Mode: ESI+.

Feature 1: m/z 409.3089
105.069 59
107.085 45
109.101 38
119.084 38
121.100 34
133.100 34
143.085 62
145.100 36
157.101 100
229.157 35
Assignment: Best ion formula, uncertain: C28H41O2+. This spectrum alone may not be enough to confirm it. Retention 890 s.
Peak assignments: 229.157 = C16H21O+; 157.101 = C12H13+; 145.100 = C11H13+; 143.085 = C11H11+; 119.084 = C9H11+; 109.101 = C8H13+; 107.085 = C8H11+; 105.069 = C8H9+

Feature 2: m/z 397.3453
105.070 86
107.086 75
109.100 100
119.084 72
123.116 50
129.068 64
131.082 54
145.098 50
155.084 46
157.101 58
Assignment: Best ion formula, uncertain: C28H45O+. Retention 897 s.
Peak assignments: 157.101 = C12H13+; 155.084 = C12H11+; 129.068 = C10H9+; 123.116 = C9H15+; 119.084 = C9H11+; 109.100 = C8H13+; 107.086 = C8H11+; 105.070 = C8H9+
Structure candidates for C28H44O [M+H]+, most likely first: ergosta-5,7,24(28)-trien-3beta-ol, C=C(CCC(C)C1CCC2C3=CC=C4CC(O)CCC4(C)C3CCC21C)C(C)C (23%); Vitamin D2, C=C1CCC(O)CC1=CC=C1CCCC2(C)C1CCC2C(C)C=CC(C)C(C)C (4%); something else (73%)

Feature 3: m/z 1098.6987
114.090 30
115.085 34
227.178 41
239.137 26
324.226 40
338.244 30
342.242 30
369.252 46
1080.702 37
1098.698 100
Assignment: Fragments with one fitting formula: 115.085 C5H11N2O+. No formula scored well. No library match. Retention 892 s.

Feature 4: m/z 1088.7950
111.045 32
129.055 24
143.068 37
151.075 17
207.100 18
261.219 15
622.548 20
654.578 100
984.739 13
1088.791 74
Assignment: Fragments with one fitting formula: 111.045 C6H7O2+. No formula scored well. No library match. Retention 903 s.

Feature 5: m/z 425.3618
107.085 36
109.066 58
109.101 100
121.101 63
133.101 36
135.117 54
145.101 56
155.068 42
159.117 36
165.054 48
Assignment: Tentative formulas, best first: C26H49O4+ (score 0.72, explains 83%). Top candidate: [M+H]+ of C26H48O4. Under C26H49O4+: main product ions: 159.117 C12H15+, 145.101 C11H13+, 135.117 C10H15+, 109.101 C8H13+, 109.066 C7H9O+, 107.085 C8H11+. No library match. Retention 901 s.

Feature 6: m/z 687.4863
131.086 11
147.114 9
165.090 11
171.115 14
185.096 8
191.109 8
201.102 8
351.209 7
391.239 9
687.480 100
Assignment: Fragments with one fitting formula: 131.086 C10H11+. No formula scored well. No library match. Retention 894 s.

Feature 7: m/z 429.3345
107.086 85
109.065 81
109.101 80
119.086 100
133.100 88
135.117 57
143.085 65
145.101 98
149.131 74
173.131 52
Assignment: Fragments with one fitting formula: 145.101 C11H13+, 135.117 C10H15+, 119.086 C9H11+, 107.086 C8H11+. No formula scored well. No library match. Retention 895 s.

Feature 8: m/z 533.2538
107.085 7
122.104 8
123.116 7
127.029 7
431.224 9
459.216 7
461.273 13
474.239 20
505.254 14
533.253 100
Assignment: Mass differences fit CO to 505.254. Fragments with one fitting formula: 123.116 C9H15+. No formula scored well. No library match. Retention 908 s.

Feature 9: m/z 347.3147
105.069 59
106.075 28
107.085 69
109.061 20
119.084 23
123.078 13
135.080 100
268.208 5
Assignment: Tentative formulas, best first: C20H43O4+ (score 0.56, explains 67%). Top candidate: [M+H]+ of C20H42O4. Under C20H43O4+: main product ions: 119.084 C9H11+, 107.085 C8H11+, 105.069 C8H9+. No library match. Retention 891 s.

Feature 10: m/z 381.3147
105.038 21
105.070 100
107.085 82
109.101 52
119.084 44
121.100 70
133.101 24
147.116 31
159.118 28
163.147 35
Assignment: Best ion formula, uncertain: C27H41O+. Retention 890 s.
Peak assignments: 163.147 = C12H19+; 147.116 = C11H15+; 119.084 = C9H11+; 109.101 = C8H13+; 107.085 = C8H11+; 105.070 = C8H9+

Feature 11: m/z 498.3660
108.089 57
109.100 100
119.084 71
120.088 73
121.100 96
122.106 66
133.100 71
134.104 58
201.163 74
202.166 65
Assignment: No formula scored well. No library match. Retention 898 s.

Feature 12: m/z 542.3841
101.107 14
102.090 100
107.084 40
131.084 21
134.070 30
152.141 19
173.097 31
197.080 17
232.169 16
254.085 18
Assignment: Fragments with one fitting formula: 101.107 C5H13N2+. No formula scored well. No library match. Retention 908 s.

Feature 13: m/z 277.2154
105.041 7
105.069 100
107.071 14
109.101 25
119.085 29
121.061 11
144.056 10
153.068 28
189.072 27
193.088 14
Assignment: Fragments with one fitting formula: 119.085 C9H11+, 109.101 C8H13+. Tentative formulas, best first: C18H29O2+ (score 0.42, explains 43%). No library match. Retention 907 s.

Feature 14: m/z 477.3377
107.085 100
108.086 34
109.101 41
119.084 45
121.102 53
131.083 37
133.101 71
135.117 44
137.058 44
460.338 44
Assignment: Best ion formula, uncertain: C30H46NaO3+. This ion alone may not settle the call. Retention 907 s.
Peak assignments: 135.117 = C10H15+; 119.084 = C9H11+; 109.101 = C8H13+; 107.085 = C8H11+

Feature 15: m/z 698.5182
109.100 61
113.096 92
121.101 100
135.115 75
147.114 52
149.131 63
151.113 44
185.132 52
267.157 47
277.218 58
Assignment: No formula scored well. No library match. Retention 889 s.

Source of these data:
Source: Oldenlandia diffusa
Mass spectrometer: 6545 Q-TOF LC/MS
Preparation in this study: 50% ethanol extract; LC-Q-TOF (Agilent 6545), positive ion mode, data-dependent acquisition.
Extract: 50% ethanol
Material: herbal medicine (traditional Chinese medicine) extract
Title: TCM BHSSC 50% EtOH extract Positive ion data
